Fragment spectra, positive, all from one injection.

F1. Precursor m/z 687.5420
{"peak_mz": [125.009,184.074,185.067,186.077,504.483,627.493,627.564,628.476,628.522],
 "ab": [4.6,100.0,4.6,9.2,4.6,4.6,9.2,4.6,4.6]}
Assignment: Probably SM 33:2;O2, C38H75N2O6P, as [M+H]+. Confidence 0.80. Eluted at 176 s.
Assigned peaks: 185.067 C4H14N2O4P+

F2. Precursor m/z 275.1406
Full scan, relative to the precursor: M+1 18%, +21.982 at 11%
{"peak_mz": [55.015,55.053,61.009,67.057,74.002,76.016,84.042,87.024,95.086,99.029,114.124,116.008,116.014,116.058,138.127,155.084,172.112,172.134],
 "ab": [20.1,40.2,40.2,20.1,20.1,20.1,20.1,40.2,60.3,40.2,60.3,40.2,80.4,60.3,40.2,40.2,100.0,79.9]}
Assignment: Small ions: 138.127 C9H16N+, 95.086 C7H11+, 55.053 C4H7+. Formula: undetermined. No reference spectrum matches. Eluted at 172 s.

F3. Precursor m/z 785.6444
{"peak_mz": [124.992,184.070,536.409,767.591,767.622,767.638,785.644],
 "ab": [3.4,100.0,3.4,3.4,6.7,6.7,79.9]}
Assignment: Ion formula C45H90N2O6P+; adduct and structure open. This scan alone may not settle the call. Eluted at 172 s.

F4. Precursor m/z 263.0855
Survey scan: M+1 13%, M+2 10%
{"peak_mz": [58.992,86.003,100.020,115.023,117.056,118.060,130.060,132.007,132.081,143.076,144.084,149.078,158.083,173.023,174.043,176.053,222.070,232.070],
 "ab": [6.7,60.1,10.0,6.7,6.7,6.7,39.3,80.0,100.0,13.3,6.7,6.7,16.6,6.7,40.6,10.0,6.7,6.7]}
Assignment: Small ions: 132.081 C9H10N+. Formula candidates: C13H15N2O2S+ 0.21. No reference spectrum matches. Eluted at 176 s.

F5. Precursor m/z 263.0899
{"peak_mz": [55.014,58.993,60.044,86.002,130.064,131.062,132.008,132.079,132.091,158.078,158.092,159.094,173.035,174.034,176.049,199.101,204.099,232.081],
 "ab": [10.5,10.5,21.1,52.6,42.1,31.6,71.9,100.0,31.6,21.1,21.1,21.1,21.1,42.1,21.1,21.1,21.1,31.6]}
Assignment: Small ions: 60.044 C2H6NO+. Formula: undetermined. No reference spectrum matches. Eluted at 173 s.

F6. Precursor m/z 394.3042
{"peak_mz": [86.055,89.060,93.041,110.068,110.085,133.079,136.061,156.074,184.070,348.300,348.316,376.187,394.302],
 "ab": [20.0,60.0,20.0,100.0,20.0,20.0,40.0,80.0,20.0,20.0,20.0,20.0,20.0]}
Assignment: Mass differences fit CH2O2 to 348.300. Small ions: 89.060 C4H9O2+. Commonly read as 89.060 (polyethylene glycol unit), though other structures fit. Formula: undetermined. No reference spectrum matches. Eluted at 176 s.

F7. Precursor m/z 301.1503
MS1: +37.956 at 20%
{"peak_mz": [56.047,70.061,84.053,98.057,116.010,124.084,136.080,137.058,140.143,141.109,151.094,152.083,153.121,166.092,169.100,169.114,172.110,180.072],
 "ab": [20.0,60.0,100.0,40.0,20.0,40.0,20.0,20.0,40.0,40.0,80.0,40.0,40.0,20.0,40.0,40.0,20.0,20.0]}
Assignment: Mass differences fit C5H7NO3 to 172.110. Small ions: 140.143 C9H18N+. Formula: undetermined. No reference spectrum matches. Eluted at 172 s.

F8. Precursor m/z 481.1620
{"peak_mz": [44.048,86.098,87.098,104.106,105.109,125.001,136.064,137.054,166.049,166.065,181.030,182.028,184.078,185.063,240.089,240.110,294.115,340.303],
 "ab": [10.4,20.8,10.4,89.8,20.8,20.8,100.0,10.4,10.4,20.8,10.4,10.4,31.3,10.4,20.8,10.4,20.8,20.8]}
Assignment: Small ions: 104.106 C5H14NO+, 44.048 C2H6N+. Commonly read as 104.106 (choline), though other structures fit. Formula: undetermined. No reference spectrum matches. The spectrum may be mixed. Eluted at 174 s.

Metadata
Organism or sample type: Homo sapiens
Acquired on: ABI Sciex 6600 TripleTOF
Study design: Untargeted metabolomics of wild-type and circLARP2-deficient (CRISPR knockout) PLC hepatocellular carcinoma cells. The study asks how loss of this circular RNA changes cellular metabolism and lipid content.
Sample metadata: strain: PLC/PRF/5 (PLC) hepatocellular carcinoma cell line; genotype: wild type; material: Cultured cells; chromatography: HILIC; ACQUITY UPLC BEH Amide (100 x 2.1mm,1.7um)
Data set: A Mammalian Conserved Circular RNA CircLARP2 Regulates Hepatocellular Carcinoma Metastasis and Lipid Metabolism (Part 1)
